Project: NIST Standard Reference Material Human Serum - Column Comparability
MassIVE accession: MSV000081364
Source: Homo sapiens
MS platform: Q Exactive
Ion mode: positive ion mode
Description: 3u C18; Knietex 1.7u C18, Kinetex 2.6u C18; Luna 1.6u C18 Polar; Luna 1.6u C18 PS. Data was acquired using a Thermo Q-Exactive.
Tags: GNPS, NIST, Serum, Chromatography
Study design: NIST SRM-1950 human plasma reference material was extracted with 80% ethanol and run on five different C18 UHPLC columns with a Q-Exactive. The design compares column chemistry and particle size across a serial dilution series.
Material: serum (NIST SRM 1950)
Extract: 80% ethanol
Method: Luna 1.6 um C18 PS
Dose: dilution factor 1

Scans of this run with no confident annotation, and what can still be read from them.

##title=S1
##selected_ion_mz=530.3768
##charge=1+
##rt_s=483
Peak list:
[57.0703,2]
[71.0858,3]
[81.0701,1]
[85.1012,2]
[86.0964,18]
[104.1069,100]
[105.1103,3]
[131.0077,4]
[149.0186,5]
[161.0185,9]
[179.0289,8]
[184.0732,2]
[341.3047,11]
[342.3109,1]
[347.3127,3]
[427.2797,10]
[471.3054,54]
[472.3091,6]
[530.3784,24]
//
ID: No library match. No formula scored well. By mass alone: 104.1069 C5H14NO+, 86.0964 C5H12N+.

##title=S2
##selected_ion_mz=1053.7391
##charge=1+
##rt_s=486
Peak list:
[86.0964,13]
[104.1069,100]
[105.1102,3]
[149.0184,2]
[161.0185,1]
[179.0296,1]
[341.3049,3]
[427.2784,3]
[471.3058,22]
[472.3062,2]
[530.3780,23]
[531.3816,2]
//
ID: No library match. No formula scored well. By mass alone: 104.1069 C5H14NO+, 86.0964 C5H12N+.

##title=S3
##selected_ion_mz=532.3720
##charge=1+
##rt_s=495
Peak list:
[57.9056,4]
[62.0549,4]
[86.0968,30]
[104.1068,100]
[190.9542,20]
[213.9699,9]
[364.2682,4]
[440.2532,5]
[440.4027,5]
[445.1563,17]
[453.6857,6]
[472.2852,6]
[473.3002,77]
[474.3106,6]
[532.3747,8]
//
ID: Likely the lipid LPC O-18:0 (C26H56NO6P, [M+Na]+). Another ion of the same compound would help confirm this. Estimated probability 0.72.
Annotated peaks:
- 86.0968 C5H12N+
- 104.1068 C5H14NO+
- 473.3002 C23H47NaO6P+ loss of C3H9N
- 532.3747 precursor

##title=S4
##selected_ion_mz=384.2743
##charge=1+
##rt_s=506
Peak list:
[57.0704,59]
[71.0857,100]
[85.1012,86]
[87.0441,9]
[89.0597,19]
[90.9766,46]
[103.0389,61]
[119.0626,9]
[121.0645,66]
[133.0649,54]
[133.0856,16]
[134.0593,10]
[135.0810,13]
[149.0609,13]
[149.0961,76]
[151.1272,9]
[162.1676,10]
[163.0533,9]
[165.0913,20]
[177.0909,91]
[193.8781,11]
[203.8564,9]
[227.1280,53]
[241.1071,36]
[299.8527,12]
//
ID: C21H38NO5+; most likely C21H34O5 as [M+NH4]+. No structure assigned. Estimated probability 0.86.
Annotated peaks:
- 57.0704 C4H9+
- 71.0857 C5H11+
- 85.1012 C6H13+
- 87.0441 C4H7O2+
- 103.0389 C4H7O3+
- 121.0645 C8H9O+
- 133.0649 C9H9O+
- 135.0810 C9H11O+
- 149.0961 C10H13O+
- 163.0533 C13H7+
- 165.0913 C10H13O2+
- 177.0909 C11H13O2+
- 227.1280 C12H19O4+
- 241.1071 C12H17O5+

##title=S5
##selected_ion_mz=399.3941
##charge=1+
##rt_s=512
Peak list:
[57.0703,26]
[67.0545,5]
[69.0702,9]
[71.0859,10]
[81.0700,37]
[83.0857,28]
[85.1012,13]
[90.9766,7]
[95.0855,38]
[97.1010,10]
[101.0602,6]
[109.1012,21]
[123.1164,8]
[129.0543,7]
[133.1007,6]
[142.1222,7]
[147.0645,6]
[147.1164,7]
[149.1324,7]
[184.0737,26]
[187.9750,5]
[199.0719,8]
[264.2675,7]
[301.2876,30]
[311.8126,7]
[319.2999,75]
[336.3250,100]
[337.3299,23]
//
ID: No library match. Ranked ion formulas (unconfirmed): C24H51N2O2+ (61% of fragment height). By mass alone: 149.1324 C11H17+, 147.1164 C11H15+, 133.1007 C10H13+, 129.0543 C6H9O3+, 123.1164 C9H15+, 109.1012 C8H13+, 101.0602 C5H9O2+, 97.1010 C7H13+, 95.0855 C7H11+, 85.1012 C6H13+, 83.0857 C6H11+, 81.0700 C6H9+, 71.0859 C5H11+, 69.0702 C5H9+, 67.0545 C5H7+, 57.0703 C4H9+.

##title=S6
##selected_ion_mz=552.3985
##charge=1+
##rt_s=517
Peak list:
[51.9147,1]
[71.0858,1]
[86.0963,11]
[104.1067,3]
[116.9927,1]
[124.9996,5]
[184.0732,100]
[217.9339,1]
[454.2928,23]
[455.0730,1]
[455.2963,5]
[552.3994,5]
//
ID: C28H59NO7P+; most likely C28H58NO7P as [M+H]+. No structure assigned. Class: Glycerophospholipids. Estimated probability 0.92.
Annotated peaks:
- 86.0963 C5H12N+
- 124.9996 C2H6O4P+
- 184.0732 C5H15NO4P+
- 454.2928 C21H45NO7P+ loss of C7H14
- 552.3994 precursor

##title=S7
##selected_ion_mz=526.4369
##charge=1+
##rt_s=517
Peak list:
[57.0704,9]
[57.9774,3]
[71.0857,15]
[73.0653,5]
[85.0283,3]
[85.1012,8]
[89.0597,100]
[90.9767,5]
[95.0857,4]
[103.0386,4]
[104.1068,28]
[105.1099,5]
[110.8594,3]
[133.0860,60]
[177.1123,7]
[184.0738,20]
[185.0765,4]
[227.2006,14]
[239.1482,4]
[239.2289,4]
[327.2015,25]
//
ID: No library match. No formula scored well. By mass alone: 133.0860 C6H13O3+, 104.1068 C5H14NO+, 89.0597 C4H9O2+, 85.1012 C6H13+, 73.0653 C4H9O+, 71.0857 C5H11+, 57.0704 C4H9+.

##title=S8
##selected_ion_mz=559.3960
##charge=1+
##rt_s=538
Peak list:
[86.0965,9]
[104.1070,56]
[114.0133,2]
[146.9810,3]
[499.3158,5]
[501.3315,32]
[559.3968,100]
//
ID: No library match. No formula scored well. By mass alone: 104.1070 C5H14NO+, 86.0965 C5H12N+.

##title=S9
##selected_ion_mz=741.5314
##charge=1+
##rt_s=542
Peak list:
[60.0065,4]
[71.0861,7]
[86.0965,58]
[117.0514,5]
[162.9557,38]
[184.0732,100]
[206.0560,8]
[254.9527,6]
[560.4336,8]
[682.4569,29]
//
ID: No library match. No formula scored well. Precursor loses C3H9N to 682.4569. By mass alone: 86.0965 C5H12N+, 71.0861 C5H11+.

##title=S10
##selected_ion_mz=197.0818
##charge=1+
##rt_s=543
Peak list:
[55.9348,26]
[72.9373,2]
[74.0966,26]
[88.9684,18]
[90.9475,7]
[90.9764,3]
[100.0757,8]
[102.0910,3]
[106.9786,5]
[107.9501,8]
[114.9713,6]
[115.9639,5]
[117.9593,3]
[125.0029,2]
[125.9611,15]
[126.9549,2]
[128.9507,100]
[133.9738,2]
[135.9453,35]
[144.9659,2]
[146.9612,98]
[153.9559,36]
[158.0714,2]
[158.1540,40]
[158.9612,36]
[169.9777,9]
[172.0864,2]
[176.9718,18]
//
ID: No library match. No formula scored well.

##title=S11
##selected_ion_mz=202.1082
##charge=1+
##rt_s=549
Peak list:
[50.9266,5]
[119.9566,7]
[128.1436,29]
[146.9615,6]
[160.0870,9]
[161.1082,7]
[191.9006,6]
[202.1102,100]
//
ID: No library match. No formula scored well. By mass alone: 160.0870 C9H10N3+.

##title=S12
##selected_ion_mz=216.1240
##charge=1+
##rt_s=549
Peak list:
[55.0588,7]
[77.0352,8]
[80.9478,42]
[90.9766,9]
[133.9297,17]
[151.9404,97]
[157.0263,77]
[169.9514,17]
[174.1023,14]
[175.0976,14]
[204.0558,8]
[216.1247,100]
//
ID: Ion formula probably C11H14N5+. Another ion of the same compound would help confirm this.

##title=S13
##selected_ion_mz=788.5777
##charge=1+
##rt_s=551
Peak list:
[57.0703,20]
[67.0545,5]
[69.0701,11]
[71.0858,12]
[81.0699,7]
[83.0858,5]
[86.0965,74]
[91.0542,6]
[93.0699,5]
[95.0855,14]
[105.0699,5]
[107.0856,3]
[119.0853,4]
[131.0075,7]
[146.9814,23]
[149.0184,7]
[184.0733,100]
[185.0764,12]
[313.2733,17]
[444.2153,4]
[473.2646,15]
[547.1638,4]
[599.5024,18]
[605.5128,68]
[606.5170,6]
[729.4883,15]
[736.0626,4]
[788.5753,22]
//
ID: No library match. No formula scored well. By mass alone: 105.0699 C8H9+, 95.0855 C7H11+, 91.0542 C7H7+, 86.0965 C5H12N+, 81.0699 C6H9+, 71.0858 C5H11+, 69.0701 C5H9+, 57.0703 C4H9+.

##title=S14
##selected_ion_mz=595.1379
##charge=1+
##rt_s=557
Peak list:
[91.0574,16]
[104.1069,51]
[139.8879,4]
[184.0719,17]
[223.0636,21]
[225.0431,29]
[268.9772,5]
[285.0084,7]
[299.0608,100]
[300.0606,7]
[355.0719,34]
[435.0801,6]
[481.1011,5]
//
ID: Reads as siloxane background ion. Estimated probability 0.95.

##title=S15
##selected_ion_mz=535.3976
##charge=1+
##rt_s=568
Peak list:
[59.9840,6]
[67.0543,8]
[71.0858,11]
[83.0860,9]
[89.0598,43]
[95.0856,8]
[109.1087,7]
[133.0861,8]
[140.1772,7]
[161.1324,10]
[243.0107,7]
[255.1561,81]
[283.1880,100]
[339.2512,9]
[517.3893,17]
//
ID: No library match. Ranked ion formulas (unconfirmed): C30H56NaO6+ (80% of fragment height). By mass alone: 161.1324 C12H17+, 133.0861 C6H13O3+, 95.0856 C7H11+, 89.0598 C4H9O2+, 83.0860 C6H11+, 71.0858 C5H11+, 67.0543 C5H7+.

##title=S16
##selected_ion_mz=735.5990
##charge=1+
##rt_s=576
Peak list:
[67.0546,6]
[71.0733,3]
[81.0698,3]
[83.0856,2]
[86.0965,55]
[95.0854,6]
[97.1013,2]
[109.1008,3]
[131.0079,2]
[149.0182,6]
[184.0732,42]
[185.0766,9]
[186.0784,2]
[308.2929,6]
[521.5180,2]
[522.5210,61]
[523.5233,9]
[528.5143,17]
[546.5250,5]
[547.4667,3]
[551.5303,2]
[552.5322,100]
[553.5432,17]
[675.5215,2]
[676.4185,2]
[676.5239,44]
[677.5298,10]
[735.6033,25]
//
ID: Ion formula probably C40H84N2O7P+.

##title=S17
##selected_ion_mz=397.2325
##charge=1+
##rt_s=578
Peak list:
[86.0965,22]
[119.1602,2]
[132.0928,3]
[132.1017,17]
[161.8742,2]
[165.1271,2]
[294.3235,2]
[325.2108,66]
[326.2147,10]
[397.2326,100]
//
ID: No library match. Ranked ion formulas (unconfirmed): C20H33N2O6+ (73% of fragment height). The first would be C20H32N2O6 as [M+H]+. If C20H33N2O6+: assigned ions: 325.2108 C17H29N2O4+, 132.1017 C6H14NO2+, 86.0965 C5H12N+.

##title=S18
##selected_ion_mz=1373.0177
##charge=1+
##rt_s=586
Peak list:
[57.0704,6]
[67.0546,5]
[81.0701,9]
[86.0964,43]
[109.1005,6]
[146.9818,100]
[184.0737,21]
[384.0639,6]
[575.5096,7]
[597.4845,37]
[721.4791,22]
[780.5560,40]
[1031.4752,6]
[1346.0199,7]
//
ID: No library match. No formula scored well. By mass alone: 109.1005 C8H13+, 86.0964 C5H12N+, 81.0701 C6H9+, 67.0546 C5H7+, 57.0704 C4H9+.

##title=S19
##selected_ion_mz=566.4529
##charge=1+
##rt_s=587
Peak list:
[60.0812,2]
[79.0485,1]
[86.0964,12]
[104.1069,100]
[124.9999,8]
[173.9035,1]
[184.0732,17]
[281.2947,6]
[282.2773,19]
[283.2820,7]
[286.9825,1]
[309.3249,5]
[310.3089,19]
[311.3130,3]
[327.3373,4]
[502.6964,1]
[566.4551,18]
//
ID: Likely the lipid LPC O-22:0 (C30H64NO6P, [M+H]+). Estimated probability 0.73.
Annotated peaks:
- 86.0964 C5H12N+
- 104.1069 C5H14NO+
- 124.9999 C2H6O4P+
- 184.0732 C5H15NO4P+
- 566.4551 precursor
